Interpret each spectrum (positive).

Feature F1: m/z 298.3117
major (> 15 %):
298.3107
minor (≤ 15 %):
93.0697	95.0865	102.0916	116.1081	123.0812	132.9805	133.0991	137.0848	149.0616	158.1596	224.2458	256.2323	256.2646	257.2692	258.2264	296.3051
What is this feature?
C19H40NO+; most likely C19H39NO as [M+H]+. No structure assigned. This scan alone may not settle the call. Estimated probability 0.91. RT = 475 s.
Fragment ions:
  298.3107: C19H40NO+ precursor
  256.2646: C16H34NO+ loss of C3H6
  102.0916: C5H12NO+ loss of C14H28
  93.0697: C7H9+
Structure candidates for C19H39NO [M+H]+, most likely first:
  Hexadecanoic acid propylamide, CCCCCCCCCCCCCCCC(=O)NCCC 32%
  Palmitoylisopropylamide, CCCCCCCCCCCCCCCC(=O)NC(C)C 3%
  none of these 65%

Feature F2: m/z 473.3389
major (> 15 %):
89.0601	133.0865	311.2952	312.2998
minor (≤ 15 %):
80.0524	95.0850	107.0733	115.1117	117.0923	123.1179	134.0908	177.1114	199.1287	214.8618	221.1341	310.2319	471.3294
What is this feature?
[M+Na]+ of C31H46O2; a weak lead is Phylloquinone, CC(=CCC1=C(C)C(=O)c2ccccc2C1=O)CCCC(C)CCCC(C)CCCC(C)C or something close to it. This scan alone may not settle the call. Estimated probability 0.53. RT = 475 s.
Fragment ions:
  311.2952: C20H39O2+ loss of C11H7Na
  95.0850: C7H11+
Structure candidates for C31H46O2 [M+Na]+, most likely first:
  Phylloquinone, CC(=CCC1=C(C)C(=O)c2ccccc2C1=O)CCCC(C)CCCC(C)CCCC(C)C 53%
  none of these 47%

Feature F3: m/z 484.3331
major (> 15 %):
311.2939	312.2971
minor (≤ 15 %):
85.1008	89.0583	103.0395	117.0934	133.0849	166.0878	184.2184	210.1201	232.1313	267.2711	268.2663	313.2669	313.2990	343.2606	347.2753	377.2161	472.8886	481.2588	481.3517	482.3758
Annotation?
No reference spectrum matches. No formula scored well. By mass alone: 103.0395 C4H7O3+, 85.1008 C6H13+. RT = 475 s

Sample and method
Organism or sample type: Homo sapiens
Mass spectrometer: maXis impact HD
Extract: 90% ethanol-water
Material: stool (fecal swab)
Method: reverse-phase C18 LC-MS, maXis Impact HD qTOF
Dataset: American Gut Phase 1 - Metabolomics
MassIVE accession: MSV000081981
